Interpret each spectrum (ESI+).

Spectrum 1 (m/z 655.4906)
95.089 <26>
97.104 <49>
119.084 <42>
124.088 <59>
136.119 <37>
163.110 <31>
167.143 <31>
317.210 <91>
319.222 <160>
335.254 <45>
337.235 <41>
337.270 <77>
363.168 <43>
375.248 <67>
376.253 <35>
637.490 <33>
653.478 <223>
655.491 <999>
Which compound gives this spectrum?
Best ion formula, uncertain: C39H68NaO6+. A better scan would help confirm this. tR 9.0 min.

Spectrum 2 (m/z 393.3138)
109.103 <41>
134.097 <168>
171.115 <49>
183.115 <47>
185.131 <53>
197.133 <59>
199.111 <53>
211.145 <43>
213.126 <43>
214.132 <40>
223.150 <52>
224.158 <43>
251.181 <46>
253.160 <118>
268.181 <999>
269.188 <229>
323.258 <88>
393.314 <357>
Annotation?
Best ion formula, uncertain: C28H41O+. A better scan would help confirm this. tR 9.0 min.
Chance of each structure: 1alpha,25-dihydroxyvitamin D2, C=C1C(=CC=C2CCCC3(C)C2CCC3C(C)C=CC(C)C(C)(C)O)CC(O)CC1O as [M+H-2H2O]+: 0.16 | ergosta-7,9(11),22-trien-3beta,5beta,6beta-triol, CC(C)C(C)C=CC(C)C1CCC2C3=CC(O)C4(O)CC(O)CCC4(C)C3=CCC21C as [M+H-2H2O]+: 0.05 | C=C(C=CC(C)C1CCC2C3=CC=C4CCCCC4(C)C3CCC21C)C(C)C=O as [M+H]+: 0.04 | not listed: 0.75
Annotated peaks: m/z 393.314 C28H41O+ (precursor) | m/z 268.181 C19H24O+• | m/z 253.160 C18H21O+ | m/z 251.181 C19H23+ | m/z 199.111 C14H15O+ | m/z 197.133 C15H17+

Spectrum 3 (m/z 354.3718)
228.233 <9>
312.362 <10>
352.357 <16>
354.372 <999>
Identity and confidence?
Ion C23H48NO+, likely [M+H]+ of C23H47NO; structure open. tR 9.3 min.
Annotated peaks: m/z 354.372 C23H48NO+ (precursor) | m/z 312.362 C21H46N+ (loss of C2H2O) | m/z 228.233 C14H30NO+

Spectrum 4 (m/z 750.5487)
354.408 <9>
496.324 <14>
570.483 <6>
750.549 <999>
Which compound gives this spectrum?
Ion C41H77NNaO9+, likely [M+Na]+ of C41H77NO9; structure open. Likely class: Sphingolipids. A better scan would help confirm this. tR 8.8 min.
Annotated peaks: m/z 750.549 C41H77NNaO9+ (precursor) | m/z 496.324 C25H47NNaO7+ | m/z 354.408 C24H52N+

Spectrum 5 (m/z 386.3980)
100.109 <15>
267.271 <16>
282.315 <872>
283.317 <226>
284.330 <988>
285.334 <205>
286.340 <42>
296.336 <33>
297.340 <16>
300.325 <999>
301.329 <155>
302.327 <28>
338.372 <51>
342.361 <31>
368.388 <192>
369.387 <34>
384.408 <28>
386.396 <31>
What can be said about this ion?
Ion C24H52NO2+, likely [M+H]+ of C24H51NO2; structure open. tR 9.3 min.
Annotated peaks: m/z 386.396 C24H52NO2+ (precursor) | m/z 368.388 C24H50NO+ (loss of H2O) | m/z 300.325 C19H42NO+ (loss of C5H10O) | m/z 284.330 C19H42N+ | m/z 282.315 C19H40N+

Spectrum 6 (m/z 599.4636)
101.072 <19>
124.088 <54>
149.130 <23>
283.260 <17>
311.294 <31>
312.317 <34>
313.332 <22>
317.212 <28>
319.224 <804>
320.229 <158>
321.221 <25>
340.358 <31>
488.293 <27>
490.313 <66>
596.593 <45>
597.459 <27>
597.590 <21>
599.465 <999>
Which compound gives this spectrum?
Ion C36H64NaO5+, likely [M+Na]+ of C36H64O5; structure open. A better scan would help confirm this. tR 8.8 min.
Annotated peaks: m/z 599.465 C36H64NaO5+ (precursor) | m/z 319.224 C18H32NaO3+

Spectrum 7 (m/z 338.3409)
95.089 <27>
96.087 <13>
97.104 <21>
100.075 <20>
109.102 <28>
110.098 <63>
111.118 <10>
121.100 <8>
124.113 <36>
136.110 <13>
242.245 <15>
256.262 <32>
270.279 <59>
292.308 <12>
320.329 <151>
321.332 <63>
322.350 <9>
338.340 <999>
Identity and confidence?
Ion formula C22H44NO+; adduct and structure open. A better scan would help confirm this. tR 9.1 min.

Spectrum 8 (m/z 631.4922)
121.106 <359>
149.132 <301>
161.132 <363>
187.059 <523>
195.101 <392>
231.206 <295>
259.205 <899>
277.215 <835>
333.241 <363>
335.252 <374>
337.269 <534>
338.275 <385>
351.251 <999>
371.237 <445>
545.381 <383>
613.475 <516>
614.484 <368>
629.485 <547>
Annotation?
Ion formula C39H67O6+; adduct and structure open. A better scan would help confirm this. tR 8.9 min.

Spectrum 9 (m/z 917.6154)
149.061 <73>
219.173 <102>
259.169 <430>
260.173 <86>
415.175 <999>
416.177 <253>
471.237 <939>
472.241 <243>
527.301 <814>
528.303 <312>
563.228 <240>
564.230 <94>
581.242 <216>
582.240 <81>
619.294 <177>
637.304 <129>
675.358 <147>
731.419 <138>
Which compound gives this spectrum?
[M+H]+ of C56H84O10, probably CC(C)(C)c1cc(CCC(=O)OCC(CO)(COC(=O)CCc2cc(C(C)(C)C)c(O)c(C(C)(C)C)c2)COC(=O)CCc2cc(C(C)(C)C)c(O)c(C(C)(C)C)c2)cc(C(C)(C)C)c1O. tR 8.7 min.
Chance of each structure for C56H84O10 [M+H]+: CC(C)(C)c1cc(CCC(=O)OCC(CO)(COC(=O)CCc2cc(C(C)(C)C)c(O)c(C(C)(C)C)c2)COC(=O)CCc2cc(C(C)(C)C)c(O)c(C(C)(C)C)c2)cc(C(C)(C)C)c1O: 0.72 | not listed: 0.28
Annotated peaks: m/z 731.419 C44H59O9+ | m/z 675.358 C40H51O9+ | m/z 637.304 C36H45O10+ | m/z 619.294 C36H43O9+ | m/z 581.242 C32H37O10+ | m/z 563.228 C32H35O9+ | m/z 527.301 C31H43O7+ | m/z 471.237 C27H35O7+ | m/z 415.175 C23H27O7+ | m/z 259.169 C17H23O2+ | m/z 149.061 C9H9O2+

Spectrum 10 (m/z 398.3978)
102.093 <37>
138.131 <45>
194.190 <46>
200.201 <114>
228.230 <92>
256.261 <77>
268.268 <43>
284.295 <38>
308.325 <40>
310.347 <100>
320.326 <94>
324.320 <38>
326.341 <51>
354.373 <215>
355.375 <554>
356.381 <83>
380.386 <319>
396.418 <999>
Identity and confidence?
Best ion formula, uncertain: C25H52NO2+. Some main peaks are unassigned, so the spectrum may be mixed. tR 9.3 min.

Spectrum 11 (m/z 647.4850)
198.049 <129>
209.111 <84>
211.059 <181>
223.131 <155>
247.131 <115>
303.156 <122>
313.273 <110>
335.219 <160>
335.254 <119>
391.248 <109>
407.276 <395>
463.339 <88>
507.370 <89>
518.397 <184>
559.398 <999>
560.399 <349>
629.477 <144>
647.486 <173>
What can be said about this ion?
Best ion formula, uncertain: C37H68NaO7+. tR 9.1 min.
Annotated peaks: m/z 647.486 C37H68NaO7+ (precursor) | m/z 629.477 C37H66NaO6+ (loss of H2O) | m/z 559.398 C32H56NaO6+ (loss of C5H12O) | m/z 507.370 C30H51O6+ | m/z 463.339 C26H48NaO5+ | m/z 407.276 C22H40NaO5+ | m/z 391.248 C21H36NaO5+ | m/z 335.254 C19H36NaO3+ | m/z 335.219 C18H32NaO4+ | m/z 313.273 C19H37O3+ | m/z 303.156 C16H24NaO4+ | m/z 247.131 C13H20NaO3+ | m/z 223.131 C11H20NaO3+ | m/z 211.059 C8H12NaO5+

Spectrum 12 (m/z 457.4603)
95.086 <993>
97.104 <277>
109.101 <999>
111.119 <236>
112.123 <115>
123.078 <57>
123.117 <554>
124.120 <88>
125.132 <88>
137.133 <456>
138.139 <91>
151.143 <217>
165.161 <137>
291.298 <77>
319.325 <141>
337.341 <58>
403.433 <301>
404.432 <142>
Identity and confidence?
Ion C29H61O3+, likely [M+H]+ of C29H60O3; structure open. Likely class: Fatty Acyls. tR 9.3 min.
Annotated peaks: m/z 403.433 C29H55+ (loss of 3 H2O) | m/z 137.133 C10H17+ | m/z 123.117 C9H15+ | m/z 109.101 C8H13+ | m/z 95.086 C7H11+

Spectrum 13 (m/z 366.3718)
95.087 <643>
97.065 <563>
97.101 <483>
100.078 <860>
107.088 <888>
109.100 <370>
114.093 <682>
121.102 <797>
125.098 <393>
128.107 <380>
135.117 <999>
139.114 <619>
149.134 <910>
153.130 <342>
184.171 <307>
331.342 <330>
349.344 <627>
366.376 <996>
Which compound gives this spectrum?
Best ion formula, uncertain: C24H48NO+. A better scan would help confirm this. tR 8.9 min.

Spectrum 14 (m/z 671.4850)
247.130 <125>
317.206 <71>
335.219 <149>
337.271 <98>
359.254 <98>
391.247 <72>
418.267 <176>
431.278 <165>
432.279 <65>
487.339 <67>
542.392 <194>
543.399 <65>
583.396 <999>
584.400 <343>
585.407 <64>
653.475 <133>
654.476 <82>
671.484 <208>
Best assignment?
Losses from the precursor: H2O to 653.475. Formula: undetermined. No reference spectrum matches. tR 8.9 min.

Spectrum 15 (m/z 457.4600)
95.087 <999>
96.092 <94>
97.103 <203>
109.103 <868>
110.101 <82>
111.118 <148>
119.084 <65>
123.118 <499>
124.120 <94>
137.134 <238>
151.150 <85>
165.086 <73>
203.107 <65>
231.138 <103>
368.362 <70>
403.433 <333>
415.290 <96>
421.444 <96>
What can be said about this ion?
Ion C29H61O3+, likely [M+H]+ of C29H60O3; structure open. tR 9.0 min.

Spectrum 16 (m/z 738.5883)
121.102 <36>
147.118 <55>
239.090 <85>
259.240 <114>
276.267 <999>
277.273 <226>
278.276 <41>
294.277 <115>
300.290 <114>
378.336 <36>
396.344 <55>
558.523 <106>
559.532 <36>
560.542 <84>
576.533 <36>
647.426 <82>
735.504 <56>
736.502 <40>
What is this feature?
Ion formula C43H80NO8+; adduct and structure open. A better scan would help confirm this. tR 9.3 min.

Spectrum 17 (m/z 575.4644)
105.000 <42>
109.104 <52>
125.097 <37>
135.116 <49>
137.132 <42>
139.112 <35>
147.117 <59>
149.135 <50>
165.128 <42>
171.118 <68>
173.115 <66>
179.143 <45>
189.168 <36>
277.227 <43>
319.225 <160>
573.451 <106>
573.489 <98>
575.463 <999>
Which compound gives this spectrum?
Fragments with one fitting formula: 171.118 C13H15+, 147.117 C11H15+, 137.132 C10H17+, 135.116 C10H15+, 125.097 C8H13O+. Formula: undetermined. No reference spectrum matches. tR 9.1 min.

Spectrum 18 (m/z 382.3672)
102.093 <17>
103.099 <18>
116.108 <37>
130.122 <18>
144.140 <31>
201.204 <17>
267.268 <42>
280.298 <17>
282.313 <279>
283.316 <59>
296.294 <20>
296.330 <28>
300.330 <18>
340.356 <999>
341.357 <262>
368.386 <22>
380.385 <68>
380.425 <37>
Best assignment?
Ion formula C24H48NO2+; adduct and structure open. A better scan would help confirm this. tR 9.3 min.
Annotated peaks: m/z 340.356 C22H46NO+ (loss of C2H2O) | m/z 267.268 C18H35O+

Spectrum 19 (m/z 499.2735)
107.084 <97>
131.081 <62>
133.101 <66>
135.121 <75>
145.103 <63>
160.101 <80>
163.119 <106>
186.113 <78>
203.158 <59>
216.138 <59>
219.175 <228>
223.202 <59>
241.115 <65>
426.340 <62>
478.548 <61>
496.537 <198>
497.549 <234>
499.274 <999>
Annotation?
Fragments with one fitting formula: 133.101 C10H13+, 131.081 C5H11N2O2+. Formula: undetermined. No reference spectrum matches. tR 8.9 min.

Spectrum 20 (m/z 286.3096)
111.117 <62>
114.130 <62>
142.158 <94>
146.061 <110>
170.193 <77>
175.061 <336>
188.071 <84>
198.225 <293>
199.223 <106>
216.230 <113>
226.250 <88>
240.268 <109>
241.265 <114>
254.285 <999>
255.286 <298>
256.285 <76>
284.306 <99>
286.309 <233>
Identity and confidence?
Best ion formula, uncertain: C18H40NO+. tR 9.1 min.

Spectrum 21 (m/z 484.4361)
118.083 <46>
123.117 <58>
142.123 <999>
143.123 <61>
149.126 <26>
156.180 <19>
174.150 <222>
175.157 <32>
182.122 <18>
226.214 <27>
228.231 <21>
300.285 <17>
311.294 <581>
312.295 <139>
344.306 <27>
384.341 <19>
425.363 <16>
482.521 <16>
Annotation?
Best ion formula, uncertain: C29H58NO4+. Likely class: Fatty Acyls. A better scan would help confirm this. tR 9.2 min.
Annotated peaks: m/z 311.294 C20H39O2+ | m/z 142.123 C8H16NO+ | m/z 123.117 C9H15+

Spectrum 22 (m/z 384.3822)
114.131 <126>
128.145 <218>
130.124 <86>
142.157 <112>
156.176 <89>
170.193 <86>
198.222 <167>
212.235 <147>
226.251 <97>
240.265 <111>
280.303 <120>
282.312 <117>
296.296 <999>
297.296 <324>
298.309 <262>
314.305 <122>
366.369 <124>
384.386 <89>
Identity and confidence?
Ion formula C24H50NO2+; adduct and structure open. A better scan would help confirm this. tR 9.0 min.

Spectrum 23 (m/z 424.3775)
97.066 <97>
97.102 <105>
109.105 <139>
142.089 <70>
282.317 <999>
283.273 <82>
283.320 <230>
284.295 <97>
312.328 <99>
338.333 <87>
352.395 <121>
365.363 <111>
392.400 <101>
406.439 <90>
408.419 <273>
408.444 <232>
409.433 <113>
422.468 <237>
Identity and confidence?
Best ion formula, uncertain: C26H50NO3+. tR 9.3 min.

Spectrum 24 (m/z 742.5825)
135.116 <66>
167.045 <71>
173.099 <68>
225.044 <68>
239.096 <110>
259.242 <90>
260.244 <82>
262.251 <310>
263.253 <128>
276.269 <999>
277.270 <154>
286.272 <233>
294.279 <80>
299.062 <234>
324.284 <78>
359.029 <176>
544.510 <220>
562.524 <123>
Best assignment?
Best ion formula, uncertain: C42H80NO9+. A better scan would help confirm this. tR 9.0 min.

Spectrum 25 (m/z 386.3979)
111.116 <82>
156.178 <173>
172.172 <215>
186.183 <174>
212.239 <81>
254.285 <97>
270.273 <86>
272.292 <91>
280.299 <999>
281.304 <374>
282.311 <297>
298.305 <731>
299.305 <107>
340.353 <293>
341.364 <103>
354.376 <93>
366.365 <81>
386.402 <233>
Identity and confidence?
Best ion formula, uncertain: C24H52NO2+. Some main peaks are unassigned, so the spectrum may be mixed. tR 9.0 min.

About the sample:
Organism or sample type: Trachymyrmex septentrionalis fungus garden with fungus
MS platform: maXis
Extract: dichloromethane-methanol 2:1
Strain: JKS1884
Method: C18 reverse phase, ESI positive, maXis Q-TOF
Material: fungus garden
Study: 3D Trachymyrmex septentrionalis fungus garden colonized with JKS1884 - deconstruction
